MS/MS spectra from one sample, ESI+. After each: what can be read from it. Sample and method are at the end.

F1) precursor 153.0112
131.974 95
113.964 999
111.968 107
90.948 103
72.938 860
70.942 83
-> Likely inorganic or metal-containing ion. It comes off at 6.2 min.

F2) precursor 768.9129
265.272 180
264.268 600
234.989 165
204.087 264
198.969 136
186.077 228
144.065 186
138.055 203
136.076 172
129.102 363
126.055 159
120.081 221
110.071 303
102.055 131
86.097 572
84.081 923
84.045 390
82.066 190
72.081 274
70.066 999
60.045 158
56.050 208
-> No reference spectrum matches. Formula: undetermined. Fragments with one fitting formula: 144.065 C6H10NO3+, 126.055 C6H8NO2+, 120.081 C8H10N+, 110.071 C5H8N3+, 102.055 C4H8NO2+, 86.097 C5H12N+, 84.081 C5H10N+, 84.045 C4H6NO+, 82.066 C5H8N+, 72.081 C4H10N+, 70.066 C4H8N+, 60.045 C2H6NO+, 56.050 C3H6N+. It comes off at 6.1 min.

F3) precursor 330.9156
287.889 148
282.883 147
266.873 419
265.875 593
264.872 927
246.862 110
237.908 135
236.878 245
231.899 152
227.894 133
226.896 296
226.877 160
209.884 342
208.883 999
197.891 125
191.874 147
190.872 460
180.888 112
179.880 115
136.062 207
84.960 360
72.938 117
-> Likely inorganic or metal-containing ion. It comes off at 6.0 min.

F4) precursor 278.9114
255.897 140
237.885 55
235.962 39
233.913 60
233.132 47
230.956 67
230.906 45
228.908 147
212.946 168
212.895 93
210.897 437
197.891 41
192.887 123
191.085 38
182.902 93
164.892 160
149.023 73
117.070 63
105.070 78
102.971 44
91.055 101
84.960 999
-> Likely inorganic or metal-containing ion. It comes off at 6.1 min.

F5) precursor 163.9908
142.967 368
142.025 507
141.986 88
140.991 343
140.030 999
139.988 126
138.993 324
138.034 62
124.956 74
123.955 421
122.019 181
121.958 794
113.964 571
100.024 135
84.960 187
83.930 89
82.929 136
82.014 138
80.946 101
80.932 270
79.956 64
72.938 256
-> Likely inorganic or metal-containing ion. It comes off at 6.0 min.

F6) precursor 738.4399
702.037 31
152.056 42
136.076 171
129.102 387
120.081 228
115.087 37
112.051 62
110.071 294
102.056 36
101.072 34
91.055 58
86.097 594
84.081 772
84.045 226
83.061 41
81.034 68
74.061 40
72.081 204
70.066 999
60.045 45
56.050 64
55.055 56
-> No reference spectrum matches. Formula: undetermined. Fragments with one fitting formula: 120.081 C8H10N+, 112.051 C4H6N3O+, 110.071 C5H8N3+, 91.055 C7H7+, 86.097 C5H12N+, 84.081 C5H10N+, 84.045 C4H6NO+, 81.034 C5H5O+, 72.081 C4H10N+, 70.066 C4H8N+, 56.050 C3H6N+, 55.055 C4H7+. It comes off at 6.0 min.

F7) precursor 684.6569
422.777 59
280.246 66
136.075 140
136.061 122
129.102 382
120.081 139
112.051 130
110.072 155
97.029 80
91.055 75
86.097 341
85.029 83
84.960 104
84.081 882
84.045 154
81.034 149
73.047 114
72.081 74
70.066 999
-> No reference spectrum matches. Formula: undetermined. Fragments with one fitting formula: 129.102 C6H13N2O+, 120.081 C8H10N+, 112.051 C4H6N3O+, 110.072 C5H8N3+, 97.029 C5H5O2+, 91.055 C7H7+, 86.097 C5H12N+, 85.029 C4H5O2+, 84.081 C5H10N+, 84.045 C4H6NO+, 81.034 C5H5O+, 72.081 C4H10N+, 70.066 C4H8N+. It comes off at 6.1 min.

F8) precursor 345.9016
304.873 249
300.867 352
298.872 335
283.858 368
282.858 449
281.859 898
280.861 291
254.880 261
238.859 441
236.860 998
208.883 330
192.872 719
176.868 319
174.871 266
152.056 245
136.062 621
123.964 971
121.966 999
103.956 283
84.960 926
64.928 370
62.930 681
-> Likely inorganic or metal-containing ion. It comes off at 6.0 min.

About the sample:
Acquired on: Q Exactive Plus
Preparation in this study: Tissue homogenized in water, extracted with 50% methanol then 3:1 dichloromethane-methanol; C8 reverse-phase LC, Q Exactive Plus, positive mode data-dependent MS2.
Run type: standard
Method: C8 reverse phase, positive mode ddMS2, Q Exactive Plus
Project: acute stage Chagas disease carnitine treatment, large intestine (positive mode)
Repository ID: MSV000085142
